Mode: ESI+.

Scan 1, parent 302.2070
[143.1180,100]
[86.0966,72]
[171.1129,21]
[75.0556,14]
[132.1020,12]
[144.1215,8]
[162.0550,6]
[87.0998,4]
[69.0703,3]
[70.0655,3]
Tentatively Gly-Leu-Ile, CCC(C)C(NC(=O)C(CC(C)C)NC(=O)CN)C(=O)O or a related isomer (C14H27N3O4, [M+H]+). (p = 0.50). RT = 131 s.
Annotated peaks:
  75.0556 C2H7N2O+
  86.0966 C5H12N+
  132.1020 C6H14NO2+
  143.1180 C7H15N2O+
  162.0550 C9H8NO2+
  171.1129 C8H15N2O2+
Chance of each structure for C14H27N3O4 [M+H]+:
  Gly-Ile-Ile, CCC(C)C(NC(=O)C(NC(=O)CN)C(C)CC)C(=O)O 17%
  Gly-Leu-Ile, CCC(C)C(NC(=O)C(CC(C)C)NC(=O)CN)C(=O)O 5%
  Gly-Ile-Leu, CCC(C)C(NC(=O)CN)C(=O)NC(CC(C)C)C(=O)O 4%
  other 74%

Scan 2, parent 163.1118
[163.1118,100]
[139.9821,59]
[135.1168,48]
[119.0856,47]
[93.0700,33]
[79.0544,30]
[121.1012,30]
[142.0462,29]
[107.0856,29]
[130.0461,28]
Ion formula C11H15O+; adduct and structure open. RT = 132 s

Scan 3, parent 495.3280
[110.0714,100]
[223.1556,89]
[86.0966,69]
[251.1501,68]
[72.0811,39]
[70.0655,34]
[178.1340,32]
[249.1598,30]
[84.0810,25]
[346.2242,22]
C24H43N6O5+; most likely C24H42N6O5 as [M+H]+. No structure assigned. (p = 0.84). RT = 139 s.
Annotated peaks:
  70.0655 C4H8N+
  72.0811 C4H10N+
  84.0810 C5H10N+
  86.0966 C5H12N+
  110.0714 C5H8N3+
  178.1340 C10H16N3+
  223.1556 C11H19N4O+
  249.1598 C14H21N2O2+
  251.1501 C12H19N4O2+
  346.2242 C18H28N5O2+

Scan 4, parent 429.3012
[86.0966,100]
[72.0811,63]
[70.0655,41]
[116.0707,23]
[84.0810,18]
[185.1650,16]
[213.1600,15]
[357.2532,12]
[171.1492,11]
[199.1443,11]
By mass alone: 116.0707 C5H10NO2+, 86.0966 C5H12N+, 84.0810 C5H10N+, 72.0811 C4H10N+, 70.0655 C4H8N+. Possible markers: 86.0966 (leucine or isoleucine immonium), 84.0810 (lysine or pipecolate immonium), 70.0655 (proline immonium). No confident formula. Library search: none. RT = 139 s

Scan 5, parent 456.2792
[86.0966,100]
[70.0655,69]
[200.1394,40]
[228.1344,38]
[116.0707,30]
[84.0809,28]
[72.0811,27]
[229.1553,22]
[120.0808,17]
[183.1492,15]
C21H38N5O6+; most likely C21H37N5O6 as [M+H]+. No structure assigned. (p = 0.78). RT = 141 s.
Annotated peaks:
  70.0655 C4H8N+
  72.0811 C4H10N+
  84.0809 C5H10N+
  86.0966 C5H12N+
  116.0707 C5H10NO2+
  120.0808 C8H10N+
  183.1492 C10H19N2O+
  200.1394 C9H18N3O2+
  228.1344 C10H18N3O3+
  229.1553 C11H21N2O3+

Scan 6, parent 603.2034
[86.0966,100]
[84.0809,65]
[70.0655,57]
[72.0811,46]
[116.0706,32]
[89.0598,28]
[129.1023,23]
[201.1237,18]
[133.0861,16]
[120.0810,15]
By mass alone: 120.0810 C8H10N+, 116.0706 C5H10NO2+, 89.0598 C4H9O2+, 86.0966 C5H12N+, 84.0809 C5H10N+, 72.0811 C4H10N+, 70.0655 C4H8N+. Possible markers: 89.0598 (polyethylene glycol unit), 86.0966 (leucine or isoleucine immonium), 84.0809 (lysine or pipecolate immonium). Ranked ion formulas (unconfirmed): C25H35N2O15+ (96% of fragment height). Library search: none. RT = 142 s

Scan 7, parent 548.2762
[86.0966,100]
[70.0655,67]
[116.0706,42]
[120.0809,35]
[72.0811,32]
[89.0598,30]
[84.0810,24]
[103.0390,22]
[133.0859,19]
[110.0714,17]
By mass alone: 120.0809 C8H10N+, 116.0706 C5H10NO2+, 103.0390 C4H7O3+, 89.0598 C4H9O2+, 86.0966 C5H12N+, 84.0810 C5H10N+, 72.0811 C4H10N+, 70.0655 C4H8N+. Possible markers: 120.0809 (phenylalanine immonium), 89.0598 (polyethylene glycol unit), 86.0966 (leucine or isoleucine immonium). No confident formula. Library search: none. RT = 144 s

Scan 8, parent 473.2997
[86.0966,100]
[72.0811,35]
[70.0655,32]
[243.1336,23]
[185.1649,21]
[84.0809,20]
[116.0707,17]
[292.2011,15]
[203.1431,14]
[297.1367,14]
Tentative composition C22H41N4O7+. (p = 0.76). RT = 145 s.
Annotated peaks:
  70.0655 C4H8N+
  72.0811 C4H10N+
  84.0809 C5H10N+
  86.0966 C5H12N+
  116.0707 C5H10NO2+
  185.1649 C10H21N2O+
  203.1431 C14H19O+
  243.1336 C11H19N2O4+
  292.2011 C16H26N3O2+

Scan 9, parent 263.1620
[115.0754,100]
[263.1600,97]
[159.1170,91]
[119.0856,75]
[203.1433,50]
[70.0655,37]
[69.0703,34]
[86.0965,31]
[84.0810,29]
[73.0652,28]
By mass alone: 86.0965 C5H12N+, 84.0810 C5H10N+, 73.0652 C4H9O+, 70.0655 C4H8N+, 69.0703 C5H9+. Possible markers: 86.0965 (leucine or isoleucine immonium), 84.0810 (lysine or pipecolate immonium), 70.0655 (proline immonium). No confident formula. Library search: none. RT = 147 s

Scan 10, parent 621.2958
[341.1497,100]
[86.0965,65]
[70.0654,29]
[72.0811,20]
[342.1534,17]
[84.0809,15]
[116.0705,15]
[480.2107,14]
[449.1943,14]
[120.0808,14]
Tentative composition C33H41N4O8+. This scan alone may not settle the call. (p = 0.72). RT = 153 s.
Annotated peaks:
  70.0654 C4H8N+
  72.0811 C4H10N+
  84.0809 C5H10N+
  86.0965 C5H12N+
  116.0705 C5H10NO2+
  120.0808 C8H10N+
  341.1497 C19H21N2O4+
  480.2107 C26H30N3O6+

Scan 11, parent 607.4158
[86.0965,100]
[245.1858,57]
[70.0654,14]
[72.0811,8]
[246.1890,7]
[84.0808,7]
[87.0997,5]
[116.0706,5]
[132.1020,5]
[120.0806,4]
By mass alone: 86.0965 C5H12N+, 84.0808 C5H10N+, 72.0811 C4H10N+, 70.0654 C4H8N+. Possible markers: 86.0965 (leucine or isoleucine immonium). No confident formula. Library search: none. RT = 153 s

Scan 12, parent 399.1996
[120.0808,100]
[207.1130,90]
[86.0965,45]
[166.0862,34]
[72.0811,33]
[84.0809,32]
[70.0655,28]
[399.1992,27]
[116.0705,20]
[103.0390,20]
By mass alone: 120.0808 C8H10N+, 116.0705 C5H10NO2+, 103.0390 C4H7O3+, 86.0965 C5H12N+, 84.0809 C5H10N+, 72.0811 C4H10N+, 70.0655 C4H8N+. Possible markers: 120.0808 (phenylalanine immonium), 86.0965 (leucine or isoleucine immonium), 84.0809 (lysine or pipecolate immonium). No confident formula. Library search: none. RT = 155 s

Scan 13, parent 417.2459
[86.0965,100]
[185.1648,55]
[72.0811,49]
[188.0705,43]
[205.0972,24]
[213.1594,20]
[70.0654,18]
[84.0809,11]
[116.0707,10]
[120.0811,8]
By mass alone: 120.0811 C8H10N+, 116.0707 C5H10NO2+, 86.0965 C5H12N+, 84.0809 C5H10N+, 72.0811 C4H10N+, 70.0654 C4H8N+. Possible markers: 86.0965 (leucine or isoleucine immonium), 70.0654 (proline immonium). No confident formula. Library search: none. RT = 157 s

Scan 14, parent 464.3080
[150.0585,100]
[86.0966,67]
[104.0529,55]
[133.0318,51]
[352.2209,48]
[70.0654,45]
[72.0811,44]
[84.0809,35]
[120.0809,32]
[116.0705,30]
By mass alone: 120.0809 C8H10N+, 116.0705 C5H10NO2+, 86.0966 C5H12N+, 84.0809 C5H10N+, 72.0811 C4H10N+, 70.0654 C4H8N+. Possible markers: 120.0809 (phenylalanine immonium), 86.0966 (leucine or isoleucine immonium), 84.0809 (lysine or pipecolate immonium). No confident formula. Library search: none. RT = 158 s

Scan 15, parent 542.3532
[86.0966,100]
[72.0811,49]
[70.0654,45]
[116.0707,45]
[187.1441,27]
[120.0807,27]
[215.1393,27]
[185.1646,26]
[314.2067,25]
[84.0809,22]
Tentatively CCC(C)C(NC(=O)C(N)CC(C)C)C(=O)NC(C(=O)NC(C(=O)N1CCCC1C(=O)O)C(C)O)C(C)C or a related isomer (C26H47N5O7, [M+H]+). (p = 0.50). RT = 159 s.
Annotated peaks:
  70.0654 C4H8N+
  72.0811 C4H10N+
  84.0809 C5H10N+
  86.0966 C5H12N+
  116.0707 C5H10NO2+
  120.0807 C8H10N+
  185.1646 C10H21N2O+
  187.1441 C9H19N2O2+
  215.1393 C10H19N2O3+
  314.2067 C15H28N3O4+

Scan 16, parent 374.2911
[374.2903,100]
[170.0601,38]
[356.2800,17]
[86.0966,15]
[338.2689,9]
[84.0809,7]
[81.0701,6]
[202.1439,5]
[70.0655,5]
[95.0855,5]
Tentative composition C20H40NO5+. This scan alone may not settle the call. (p = 0.54). RT = 159 s.
Annotated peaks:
  70.0655 C4H8N+
  81.0701 C6H9+
  84.0809 C5H10N+
  86.0966 C5H12N+
  95.0855 C7H11+
  202.1439 C10H20NO3+
  338.2689 C20H36NO3+ loss of 2 H2O
  356.2800 C20H38NO4+ loss of H2O
  374.2903 precursor

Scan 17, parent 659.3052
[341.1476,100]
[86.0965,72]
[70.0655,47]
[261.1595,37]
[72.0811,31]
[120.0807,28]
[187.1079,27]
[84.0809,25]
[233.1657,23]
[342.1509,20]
C34H44N4NaO8+; most likely C17H22N2O4 as [2M+Na]+. No structure assigned. This ion alone may not settle the call. (p = 0.86). RT = 178 s.
Annotated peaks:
  70.0655 C4H8N+
  72.0811 C4H10N+
  84.0809 C5H10N+
  86.0965 C5H12N+
  120.0807 C8H10N+
  187.1079 C8H15N2O3+
  233.1657 C14H21N2O+
  261.1595 C15H21N2O2+

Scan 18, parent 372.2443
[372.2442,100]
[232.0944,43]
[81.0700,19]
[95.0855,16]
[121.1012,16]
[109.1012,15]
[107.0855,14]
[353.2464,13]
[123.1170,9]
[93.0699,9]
By mass alone: 123.1170 C9H15+, 109.1012 C8H13+, 107.0855 C8H11+, 95.0855 C7H11+, 93.0699 C7H9+, 81.0700 C6H9+. No confident formula. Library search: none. RT = 180 s

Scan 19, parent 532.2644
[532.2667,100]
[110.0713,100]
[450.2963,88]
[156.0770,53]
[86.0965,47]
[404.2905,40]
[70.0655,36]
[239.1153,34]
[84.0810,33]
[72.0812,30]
By mass alone: 86.0965 C5H12N+, 84.0810 C5H10N+, 72.0812 C4H10N+, 70.0655 C4H8N+. Possible markers: 86.0965 (leucine or isoleucine immonium), 84.0810 (lysine or pipecolate immonium), 70.0655 (proline immonium). No confident formula. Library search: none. RT = 183 s

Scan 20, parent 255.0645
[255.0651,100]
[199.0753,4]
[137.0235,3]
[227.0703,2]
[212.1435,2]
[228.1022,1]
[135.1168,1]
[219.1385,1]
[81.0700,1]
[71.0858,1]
Neutral losses: CO to 227.0703. By mass alone: 81.0700 C6H9+, 71.0858 C5H11+. Ranked ion formulas (unconfirmed): C10H12ClN4O2+ (66% of fragment height). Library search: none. RT = 184 s

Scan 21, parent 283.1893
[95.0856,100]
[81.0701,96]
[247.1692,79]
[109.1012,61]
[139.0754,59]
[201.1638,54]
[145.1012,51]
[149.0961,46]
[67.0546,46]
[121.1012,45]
Neutral losses: 2 H2O to 247.1692. By mass alone: 109.1012 C8H13+, 95.0856 C7H11+, 81.0701 C6H9+, 67.0546 C5H7+. No confident formula. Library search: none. RT = 188 s

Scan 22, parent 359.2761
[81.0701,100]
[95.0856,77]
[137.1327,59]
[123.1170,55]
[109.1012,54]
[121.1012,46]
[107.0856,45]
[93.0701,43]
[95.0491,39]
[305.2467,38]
By mass alone: 137.1327 C10H17+, 123.1170 C9H15+, 109.1012 C8H13+, 107.0856 C8H11+, 95.0856 C7H11+, 93.0701 C7H9+, 81.0701 C6H9+. No confident formula. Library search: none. RT = 191 s

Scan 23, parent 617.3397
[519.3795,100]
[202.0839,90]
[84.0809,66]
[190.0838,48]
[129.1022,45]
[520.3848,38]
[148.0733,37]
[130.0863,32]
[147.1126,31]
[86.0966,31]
By mass alone: 147.1126 C6H15N2O2+, 86.0966 C5H12N+, 84.0809 C5H10N+. Possible markers: 86.0966 (leucine or isoleucine immonium), 84.0809 (lysine or pipecolate immonium). No confident formula. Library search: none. RT = 195 s

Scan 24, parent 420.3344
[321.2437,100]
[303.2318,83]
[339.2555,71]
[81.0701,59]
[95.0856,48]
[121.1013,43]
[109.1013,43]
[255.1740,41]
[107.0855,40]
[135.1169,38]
By mass alone: 135.1169 C10H15+, 109.1013 C8H13+, 107.0855 C8H11+, 95.0856 C7H11+, 81.0701 C6H9+. No confident formula. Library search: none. RT = 196 s

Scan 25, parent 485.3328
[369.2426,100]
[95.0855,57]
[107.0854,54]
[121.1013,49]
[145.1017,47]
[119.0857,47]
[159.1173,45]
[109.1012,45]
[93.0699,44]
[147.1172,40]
By mass alone: 159.1173 C12H15+, 147.1172 C11H15+, 145.1017 C11H13+, 119.0857 C9H11+, 109.1012 C8H13+, 107.0854 C8H11+, 95.0855 C7H11+, 93.0699 C7H9+. No confident formula. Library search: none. RT = 200 s

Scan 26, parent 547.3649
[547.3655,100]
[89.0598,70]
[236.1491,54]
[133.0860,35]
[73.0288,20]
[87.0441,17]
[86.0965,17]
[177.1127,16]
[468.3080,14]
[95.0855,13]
By mass alone: 95.0855 C7H11+, 89.0598 C4H9O2+, 87.0441 C4H7O2+, 86.0965 C5H12N+, 73.0288 C3H5O2+. Possible markers: 89.0598 (polyethylene glycol unit), 86.0965 (leucine or isoleucine immonium). No confident formula. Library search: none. RT = 200 s

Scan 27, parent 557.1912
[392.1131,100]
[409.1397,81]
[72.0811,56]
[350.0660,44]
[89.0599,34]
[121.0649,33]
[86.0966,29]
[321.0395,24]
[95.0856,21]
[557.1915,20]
By mass alone: 121.0649 C8H9O+, 95.0856 C7H11+, 89.0599 C4H9O2+, 86.0966 C5H12N+, 72.0811 C4H10N+. Possible markers: 89.0599 (polyethylene glycol unit), 86.0966 (leucine or isoleucine immonium). Ranked ion formulas (unconfirmed): C31H29N2O8+ (96% of fragment height). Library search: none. RT = 205 s

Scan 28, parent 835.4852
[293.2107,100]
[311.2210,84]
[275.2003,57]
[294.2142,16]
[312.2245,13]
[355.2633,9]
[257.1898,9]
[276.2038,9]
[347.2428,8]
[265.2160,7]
No confident formula. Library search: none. RT = 220 s

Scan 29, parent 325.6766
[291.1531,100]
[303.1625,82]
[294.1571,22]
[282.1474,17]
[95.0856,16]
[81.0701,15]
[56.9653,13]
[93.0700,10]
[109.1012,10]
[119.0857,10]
By mass alone: 119.0857 C9H11+, 109.1012 C8H13+, 95.0856 C7H11+, 93.0700 C7H9+, 81.0701 C6H9+. No confident formula. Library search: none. RT = 239 s

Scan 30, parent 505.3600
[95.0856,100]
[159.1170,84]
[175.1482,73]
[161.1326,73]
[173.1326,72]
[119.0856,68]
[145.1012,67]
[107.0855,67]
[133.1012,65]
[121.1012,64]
By mass alone: 173.1326 C13H17+, 161.1326 C12H17+, 159.1170 C12H15+, 145.1012 C11H13+, 119.0856 C9H11+, 107.0855 C8H11+, 95.0856 C7H11+. Ranked ion formulas (unconfirmed): C24H49N4O7+ (100% of fragment height). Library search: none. RT = 242 s

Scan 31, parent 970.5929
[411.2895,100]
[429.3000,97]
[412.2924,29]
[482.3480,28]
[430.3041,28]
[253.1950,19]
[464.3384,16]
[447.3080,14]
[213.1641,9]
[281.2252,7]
No confident formula. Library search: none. RT = 244 s

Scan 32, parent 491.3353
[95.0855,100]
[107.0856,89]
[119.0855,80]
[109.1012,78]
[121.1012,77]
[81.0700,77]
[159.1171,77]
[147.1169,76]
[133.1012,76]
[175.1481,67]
Tentative composition C27H48NaO6+. (p = 0.50). RT = 245 s.
Annotated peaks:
  81.0700 C6H9+
  95.0855 C7H11+
  107.0856 C8H11+
  109.1012 C8H13+
  119.0855 C9H11+
  147.1169 C11H15+
  159.1171 C12H15+
  175.1481 C13H19+

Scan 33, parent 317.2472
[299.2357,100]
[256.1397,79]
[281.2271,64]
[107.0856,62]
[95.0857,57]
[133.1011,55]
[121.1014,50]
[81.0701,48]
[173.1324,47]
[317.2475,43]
C21H33O2+; most likely C21H32O2 as [M+H]+. No structure assigned. (p = 0.86). RT = 252 s.
Annotated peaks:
  81.0701 C6H9+
  95.0857 C7H11+
  107.0856 C8H11+
  173.1324 C13H17+
  281.2271 C21H29+ loss of 2 H2O
  299.2357 C21H31O+ loss of H2O
  317.2475 precursor
Chance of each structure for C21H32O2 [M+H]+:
  5beta-pregnan-3,20-dione, CC(=O)C1CCC2C3CCC4CC(=O)CCC4(C)C3CCC12C 30%
  3-Ethynyl-5alpha-androstane-3beta,17beta-diol, C#CC1(O)CCC2(C)C(CCC3C4CCC(O)C4(C)CCC32)C1 7%
  CC12CCC3C(CC=C4CC(O)CCC43C)C1CCC2=CCO 5%
  CC12CCC(O)CC1CCC1C2CCC23CCC(=O)C2CCC13 5%
  CC12CCC(O)CC1=CCC1C2CCC2(C)C1CCC21CCO1 3%
  other 50%

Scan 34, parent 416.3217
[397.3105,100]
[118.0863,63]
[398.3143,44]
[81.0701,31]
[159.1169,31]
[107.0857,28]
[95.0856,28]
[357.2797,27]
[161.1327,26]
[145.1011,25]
By mass alone: 161.1327 C12H17+, 159.1169 C12H15+, 145.1011 C11H13+, 118.0863 C5H12NO2+, 107.0857 C8H11+, 95.0856 C7H11+, 81.0701 C6H9+. No confident formula. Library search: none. RT = 266 s

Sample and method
Organism or sample type: Mus musculus
Acquired on: Q Exactive
Preparation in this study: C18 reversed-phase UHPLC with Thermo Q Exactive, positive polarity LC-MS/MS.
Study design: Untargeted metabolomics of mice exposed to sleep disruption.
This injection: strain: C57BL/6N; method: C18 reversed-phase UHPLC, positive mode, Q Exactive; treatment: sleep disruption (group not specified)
Data set: ONR MouseStudy
Repository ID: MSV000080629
